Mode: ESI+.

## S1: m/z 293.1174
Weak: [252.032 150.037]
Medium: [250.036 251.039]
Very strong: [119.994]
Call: Best ion formula, uncertain: C12H25N2S3+. Confidence 0.61. tR 25.0 min.
Chance of each structure for C12H24N2S3 [M+H]+: CCCCN(CCCC)C(=S)SC(=S)N(C)C (in silico): 0.19; not listed: 0.81

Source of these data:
Source given for the study: environmental samples
Study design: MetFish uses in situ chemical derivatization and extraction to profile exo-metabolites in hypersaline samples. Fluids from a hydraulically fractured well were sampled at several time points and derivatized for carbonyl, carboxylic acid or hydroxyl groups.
Method: hydroxyl derivatization
Study: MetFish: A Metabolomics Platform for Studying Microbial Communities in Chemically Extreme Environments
